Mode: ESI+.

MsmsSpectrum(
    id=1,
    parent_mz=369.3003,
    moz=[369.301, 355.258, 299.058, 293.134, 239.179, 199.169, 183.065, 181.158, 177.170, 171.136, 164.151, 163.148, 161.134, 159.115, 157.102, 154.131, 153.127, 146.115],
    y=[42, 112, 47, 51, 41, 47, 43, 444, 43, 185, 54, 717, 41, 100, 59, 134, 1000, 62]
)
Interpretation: Tentative composition C22H41O4+. Another ion of the same compound would help confirm this. RT = 4.9 min.
Annotated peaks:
- m/z 369.301 C22H41O4+ precursor
- m/z 199.169 C12H23O2+
- m/z 181.158 C12H21O+
- m/z 163.148 C12H19+
- m/z 153.127 C10H17O+

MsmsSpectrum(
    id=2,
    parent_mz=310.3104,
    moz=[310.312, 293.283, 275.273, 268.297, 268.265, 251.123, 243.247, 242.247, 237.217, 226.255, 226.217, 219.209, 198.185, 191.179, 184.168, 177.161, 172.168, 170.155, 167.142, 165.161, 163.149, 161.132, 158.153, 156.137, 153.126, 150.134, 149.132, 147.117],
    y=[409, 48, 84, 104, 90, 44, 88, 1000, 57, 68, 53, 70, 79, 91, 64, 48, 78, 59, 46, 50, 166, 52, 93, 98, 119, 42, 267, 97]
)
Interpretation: Ion C20H40NO+, likely [M+H]+ of C20H39NO; structure open. RT = 5.1 min.
Annotated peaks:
- m/z 310.312 C20H40NO+ precursor
- m/z 293.283 C20H37O+ loss of NH3
- m/z 275.273 C20H35+ loss of H2O + NH3
- m/z 242.247 C15H32NO+ loss of C5H8
- m/z 226.217 C14H28NO+ loss of C6H12
- m/z 198.185 C12H24NO+
- m/z 167.142 C11H19O+
- m/z 161.132 C12H17+
- m/z 158.153 C9H20NO+
- m/z 153.126 C10H17O+
- m/z 149.132 C11H17+
- m/z 147.117 C11H15+
Chance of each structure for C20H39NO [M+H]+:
- N-pentylpentadec-9-enamide, CCCCCC=CCCCCCCCC(=O)NCCCCC: 0.04
- not listed: 0.96

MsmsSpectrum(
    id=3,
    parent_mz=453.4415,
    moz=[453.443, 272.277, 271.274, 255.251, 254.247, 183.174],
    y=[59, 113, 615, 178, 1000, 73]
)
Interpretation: [M+H]+ of C28H56N2O2; probably N-[4-(dodecanoylamino)butyl]dodecanamide, CCCCCCCCCCCC(=O)NCCCCNC(=O)CCCCCCCCCCC or a near isomer. Class: Fatty Acyls. RT = 5.1 min.
Annotated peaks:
- m/z 453.443 C28H57N2O2+ precursor
- m/z 271.274 C16H35N2O+
- m/z 254.247 C16H32NO+
- m/z 183.174 C12H23O+
Chance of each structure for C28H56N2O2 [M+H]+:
- N-[4-(dodecanoylamino)butyl]dodecanamide, CCCCCCCCCCCC(=O)NCCCCNC(=O)CCCCCCCCCCC: 0.72
- not listed: 0.28

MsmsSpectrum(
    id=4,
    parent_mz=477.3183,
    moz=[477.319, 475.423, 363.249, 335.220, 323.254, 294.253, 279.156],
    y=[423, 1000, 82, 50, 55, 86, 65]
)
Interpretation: Ion formula C26H46NaO6+; adduct and structure open. A better scan would help confirm this. Much of the strong signal is not assigned to this ion. RT = 5.1 min

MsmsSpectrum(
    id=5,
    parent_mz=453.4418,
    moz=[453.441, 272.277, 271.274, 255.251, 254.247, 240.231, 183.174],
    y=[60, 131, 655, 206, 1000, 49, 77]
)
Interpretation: [M+H]+ of C28H56N2O2; probably N-[4-(dodecanoylamino)butyl]dodecanamide, CCCCCCCCCCCC(=O)NCCCCNC(=O)CCCCCCCCCCC or a near isomer. RT = 5.2 min.
Annotated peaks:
- m/z 453.441 C28H57N2O2+ precursor
- m/z 271.274 C16H35N2O+
- m/z 254.247 C16H32NO+
- m/z 240.231 C15H30NO+
- m/z 183.174 C12H23O+
Chance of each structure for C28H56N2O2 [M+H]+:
- N-[4-(dodecanoylamino)butyl]dodecanamide, CCCCCCCCCCCC(=O)NCCCCNC(=O)CCCCCCCCCCC: 0.72
- not listed: 0.28

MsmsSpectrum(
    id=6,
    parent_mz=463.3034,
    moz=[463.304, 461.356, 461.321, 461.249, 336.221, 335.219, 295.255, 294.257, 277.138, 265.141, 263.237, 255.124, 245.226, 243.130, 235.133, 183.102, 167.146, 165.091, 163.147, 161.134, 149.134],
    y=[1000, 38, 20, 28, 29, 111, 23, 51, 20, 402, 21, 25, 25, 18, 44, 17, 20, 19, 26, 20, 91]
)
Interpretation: Tentative composition C25H44NaO6+. Another ion of the same compound would help confirm this. RT = 5.2 min.
Annotated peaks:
- m/z 463.304 C25H44NaO6+ precursor
- m/z 335.219 C18H32NaO4+
- m/z 265.141 C13H22NaO4+
- m/z 263.237 C18H31O+
- m/z 245.226 C18H29+
- m/z 235.133 C14H19O3+
- m/z 165.091 C10H13O2+
- m/z 163.147 C12H19+

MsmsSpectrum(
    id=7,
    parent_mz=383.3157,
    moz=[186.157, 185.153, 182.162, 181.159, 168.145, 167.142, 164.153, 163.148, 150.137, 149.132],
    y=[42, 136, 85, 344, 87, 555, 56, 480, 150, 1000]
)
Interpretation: Tentatively 3-[(Z)-dodec-5-enoyl]oxyundecanoic acid, CCCCCCC=CCCCC(=O)OC(CCCCCCCC)CC(=O)O or a related isomer (C23H42O4, [M+H]+). Class: Fatty Acyls. RT = 5.2 min.
Annotated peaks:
- m/z 185.153 C11H21O2+
- m/z 181.159 C12H21O+
- m/z 167.142 C11H19O+
- m/z 163.148 C12H19+
- m/z 149.132 C11H17+
Chance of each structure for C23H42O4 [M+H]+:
- 3-[(Z)-dodec-5-enoyl]oxyundecanoic acid, CCCCCCC=CCCCC(=O)OC(CCCCCCCC)CC(=O)O: 0.40
- 3-undec-10-enoyloxydodecanoic acid, C=CCCCCCCCCC(=O)OC(CCCCCCCCC)CC(=O)O: 0.08
- not listed: 0.52

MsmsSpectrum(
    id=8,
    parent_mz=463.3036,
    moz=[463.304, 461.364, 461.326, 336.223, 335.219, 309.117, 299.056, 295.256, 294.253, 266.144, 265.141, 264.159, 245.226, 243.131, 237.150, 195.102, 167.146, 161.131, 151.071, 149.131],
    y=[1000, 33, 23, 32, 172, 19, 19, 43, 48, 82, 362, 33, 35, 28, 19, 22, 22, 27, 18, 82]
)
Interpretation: Tentative composition C25H44NaO6+. Another ion of the same compound would help confirm this. RT = 5.2 min.
Annotated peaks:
- m/z 463.304 C25H44NaO6+ precursor
- m/z 335.219 C18H32NaO4+
- m/z 265.141 C13H22NaO4+
- m/z 245.226 C18H29+
- m/z 161.131 C12H17+
- m/z 149.131 C11H17+

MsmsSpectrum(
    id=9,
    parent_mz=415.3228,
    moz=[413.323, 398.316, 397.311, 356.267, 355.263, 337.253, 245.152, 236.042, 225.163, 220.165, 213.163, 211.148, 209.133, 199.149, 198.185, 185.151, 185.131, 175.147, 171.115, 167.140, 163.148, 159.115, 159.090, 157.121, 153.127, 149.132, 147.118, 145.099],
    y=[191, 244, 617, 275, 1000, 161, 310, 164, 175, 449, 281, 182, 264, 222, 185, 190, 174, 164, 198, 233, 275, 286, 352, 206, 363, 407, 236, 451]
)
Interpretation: Tentative composition C27H43O3+. A better scan would help confirm this. RT = 5.3 min.
Annotated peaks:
- m/z 355.263 C24H35O2+ loss of C3H8O
- m/z 337.253 C24H33O+ loss of C3H10O2
- m/z 245.152 C16H21O2+
- m/z 225.163 C17H21+
- m/z 213.163 C16H21+
- m/z 211.148 C16H19+
- m/z 209.133 C16H17+
- m/z 185.131 C14H17+
- m/z 175.147 C13H19+
- m/z 163.148 C12H19+
- m/z 157.121 C9H17O2+
- m/z 153.127 C10H17O+
- m/z 149.132 C11H17+
Chance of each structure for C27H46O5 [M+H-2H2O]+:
- CC(C)OC(=O)CCC(C)C1CCC2C3C(O)CC4CC(O)CCC4(C)C3CC(O)C12C: 0.28
- CCCOC(=O)CCC(C)C1CCC2C3C(O)CC4CC(O)CCC4(C)C3CC(O)C12C: 0.09
- CC(C)OC1CCC2(C)C(C1)CC(O)C1C2CC(O)C2(C)C(C(C)CCC(=O)O)CCC12: 0.04
- not listed: 0.59

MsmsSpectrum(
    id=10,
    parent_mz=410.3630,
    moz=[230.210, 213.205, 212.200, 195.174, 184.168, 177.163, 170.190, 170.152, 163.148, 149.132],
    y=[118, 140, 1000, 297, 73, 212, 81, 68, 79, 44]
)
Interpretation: Tentative composition C25H48NO3+. RT = 5.3 min.
Annotated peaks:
- m/z 230.210 C13H28NO2+
- m/z 212.200 C13H26NO+
- m/z 195.174 C13H23O+
- m/z 177.163 C13H21+
- m/z 170.190 C11H24N+
- m/z 163.148 C12H19+
- m/z 149.132 C11H17+

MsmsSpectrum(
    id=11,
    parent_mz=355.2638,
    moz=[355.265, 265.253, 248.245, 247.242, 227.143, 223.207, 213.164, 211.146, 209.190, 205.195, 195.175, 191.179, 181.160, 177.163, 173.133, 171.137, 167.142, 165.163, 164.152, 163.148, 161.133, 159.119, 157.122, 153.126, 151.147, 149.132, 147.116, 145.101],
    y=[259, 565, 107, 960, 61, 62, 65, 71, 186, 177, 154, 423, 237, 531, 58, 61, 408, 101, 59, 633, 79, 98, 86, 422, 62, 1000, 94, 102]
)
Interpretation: Tentative composition C24H35O2+. RT = 5.4 min.
Annotated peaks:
- m/z 355.265 C24H35O2+ precursor
- m/z 247.242 C18H31+
- m/z 227.143 C16H19O+
- m/z 213.164 C16H21+
- m/z 191.179 C14H23+
- m/z 177.163 C13H21+
- m/z 171.137 C10H19O2+
- m/z 167.142 C11H19O+
- m/z 165.163 C12H21+
- m/z 163.148 C12H19+
- m/z 161.133 C12H17+
- m/z 157.122 C9H17O2+
- m/z 153.126 C10H17O+
- m/z 151.147 C11H19+
- m/z 149.132 C11H17+
- m/z 147.116 C11H15+
- m/z 145.101 C11H13+

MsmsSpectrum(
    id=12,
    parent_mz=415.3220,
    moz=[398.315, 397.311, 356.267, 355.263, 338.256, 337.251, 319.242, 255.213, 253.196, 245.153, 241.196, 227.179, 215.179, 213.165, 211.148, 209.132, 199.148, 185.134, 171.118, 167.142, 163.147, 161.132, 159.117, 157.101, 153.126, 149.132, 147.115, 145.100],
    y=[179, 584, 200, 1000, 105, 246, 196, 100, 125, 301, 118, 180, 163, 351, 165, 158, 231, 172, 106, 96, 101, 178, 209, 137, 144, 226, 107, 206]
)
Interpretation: Tentatively CC(C)OC(=O)CCC(C)C1CCC2C3C(O)CC4CC(O)CCC4(C)C3CC(O)C12C or a related isomer (C27H46O5, [M+H-2H2O]+). Class: Steroids and steroid derivatives. RT = 5.4 min.
Annotated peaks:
- m/z 355.263 C24H35O2+ loss of C3H8O
- m/z 337.251 C24H33O+ loss of C3H10O2
- m/z 245.153 C16H21O2+
- m/z 227.179 C17H23+
- m/z 215.179 C16H23+
- m/z 211.148 C16H19+
- m/z 209.132 C16H17+
- m/z 199.148 C15H19+
- m/z 167.142 C11H19O+
- m/z 163.147 C12H19+
- m/z 161.132 C12H17+
- m/z 159.117 C12H15+
- m/z 157.101 C12H13+
- m/z 149.132 C11H17+
- m/z 145.100 C11H13+
Chance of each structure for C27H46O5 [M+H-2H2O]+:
- CC(C)OC(=O)CCC(C)C1CCC2C3C(O)CC4CC(O)CCC4(C)C3CC(O)C12C: 0.39
- CCCOC(=O)CCC(C)C1CCC2C3C(O)CC4CC(O)CCC4(C)C3CC(O)C12C: 0.12
- CC(C)OC1CCC2(C)C(C1)CC(O)C1C2CC(O)C2(C)C(C(C)CCC(=O)O)CCC12: 0.06
- not listed: 0.43

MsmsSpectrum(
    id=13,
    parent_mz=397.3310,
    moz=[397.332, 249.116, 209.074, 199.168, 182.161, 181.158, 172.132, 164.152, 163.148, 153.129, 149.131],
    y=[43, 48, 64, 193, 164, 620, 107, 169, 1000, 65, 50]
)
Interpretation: Ion formula C24H45O4+; adduct and structure open. A better scan would help confirm this. RT = 5.5 min.
Annotated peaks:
- m/z 397.332 C24H45O4+ precursor
- m/z 199.168 C12H23O2+
- m/z 181.158 C12H21O+
- m/z 163.148 C12H19+
- m/z 149.131 C11H17+

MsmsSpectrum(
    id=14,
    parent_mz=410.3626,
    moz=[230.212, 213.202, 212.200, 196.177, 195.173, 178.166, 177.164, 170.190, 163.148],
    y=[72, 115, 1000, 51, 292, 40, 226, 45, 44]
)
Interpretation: Tentative composition C25H48NO3+. RT = 5.5 min.
Annotated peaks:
- m/z 212.200 C13H26NO+
- m/z 195.173 C13H23O+
- m/z 177.164 C13H21+
- m/z 170.190 C11H24N+
- m/z 163.148 C12H19+

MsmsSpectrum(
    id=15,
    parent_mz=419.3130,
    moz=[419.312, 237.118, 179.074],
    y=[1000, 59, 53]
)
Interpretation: Ion formula C24H44NaO4+; adduct and structure open. Another ion of the same compound would help confirm this. RT = 5.5 min

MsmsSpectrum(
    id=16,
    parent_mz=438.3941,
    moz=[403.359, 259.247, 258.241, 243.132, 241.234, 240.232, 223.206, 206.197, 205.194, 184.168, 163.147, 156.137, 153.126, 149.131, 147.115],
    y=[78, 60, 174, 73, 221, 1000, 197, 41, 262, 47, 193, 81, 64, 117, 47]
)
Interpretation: Tentative composition C27H52NO3+. A better scan would help confirm this. RT = 5.5 min.
Annotated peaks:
- m/z 258.241 C15H32NO2+
- m/z 240.232 C15H30NO+
- m/z 205.194 C15H25+
- m/z 184.168 C11H22NO+
- m/z 163.147 C12H19+
- m/z 156.137 C9H18NO+
- m/z 153.126 C10H17O+
- m/z 147.115 C11H15+

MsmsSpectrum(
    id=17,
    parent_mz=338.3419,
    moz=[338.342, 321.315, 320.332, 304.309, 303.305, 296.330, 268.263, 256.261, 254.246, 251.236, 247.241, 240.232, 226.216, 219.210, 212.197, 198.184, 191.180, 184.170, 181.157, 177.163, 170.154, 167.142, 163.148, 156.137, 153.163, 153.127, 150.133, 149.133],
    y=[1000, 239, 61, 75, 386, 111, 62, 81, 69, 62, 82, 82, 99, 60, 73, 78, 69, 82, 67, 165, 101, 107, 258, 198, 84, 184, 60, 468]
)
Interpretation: Ion C22H44NO+, likely [M+H]+ of C22H43NO; structure open. RT = 5.6 min.
Annotated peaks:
- m/z 338.342 C22H44NO+ precursor
- m/z 321.315 C22H41O+ loss of NH3
- m/z 296.330 C20H42N+ loss of C2H2O
- m/z 268.263 C17H34NO+ loss of C5H10
- m/z 254.246 C16H32NO+ loss of C6H12
- m/z 251.236 C17H31O+ loss of C5H13N
- m/z 240.232 C15H30NO+ loss of C7H14
- m/z 226.216 C14H28NO+
- m/z 198.184 C12H24NO+
- m/z 184.170 C11H22NO+
- m/z 177.163 C13H21+
- m/z 170.154 C10H20NO+
- m/z 167.142 C11H19O+
- m/z 163.148 C12H19+
- m/z 156.137 C9H18NO+
- m/z 153.163 C11H21+
- m/z 153.127 C10H17O+
- m/z 149.133 C11H17+

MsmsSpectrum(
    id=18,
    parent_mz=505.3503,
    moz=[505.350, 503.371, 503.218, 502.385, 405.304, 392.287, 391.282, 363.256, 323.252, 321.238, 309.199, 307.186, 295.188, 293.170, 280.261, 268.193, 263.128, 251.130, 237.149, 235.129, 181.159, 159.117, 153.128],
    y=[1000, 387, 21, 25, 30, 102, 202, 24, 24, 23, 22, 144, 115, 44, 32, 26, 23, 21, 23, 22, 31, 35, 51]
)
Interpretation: Tentative composition C28H50NaO6+. Another ion of the same compound would help confirm this. RT = 5.7 min.
Annotated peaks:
- m/z 505.350 C28H50NaO6+ precursor
- m/z 321.238 C18H34NaO3+
- m/z 307.186 C16H28NaO4+
- m/z 295.188 C15H28NaO4+
- m/z 293.170 C15H26NaO4+
- m/z 159.117 C12H15+

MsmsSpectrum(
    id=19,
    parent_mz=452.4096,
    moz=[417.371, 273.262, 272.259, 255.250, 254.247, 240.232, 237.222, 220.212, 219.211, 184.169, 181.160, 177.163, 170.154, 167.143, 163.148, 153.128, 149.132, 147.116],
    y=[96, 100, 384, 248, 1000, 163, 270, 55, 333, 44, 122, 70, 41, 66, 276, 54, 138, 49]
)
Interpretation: Tentative composition C28H54NO3+. RT = 5.8 min.
Annotated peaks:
- m/z 417.371 C28H49O2+ loss of H2O + NH3
- m/z 254.247 C16H32NO+
- m/z 240.232 C15H30NO+
- m/z 219.211 C16H27+
- m/z 184.169 C11H22NO+
- m/z 177.163 C13H21+
- m/z 170.154 C10H20NO+
- m/z 163.148 C12H19+
- m/z 153.128 C10H17O+
- m/z 149.132 C11H17+
- m/z 147.116 C11H15+

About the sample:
Mass spectrometer: maXis
Sample metadata: method: LC-MS/MS, maXis Q-ToF, positive mode; run type: standard; material: synthetic acyl ester mixture with fatty acid C12:1
Project: Synthetic mixtures of acyl esters
Repository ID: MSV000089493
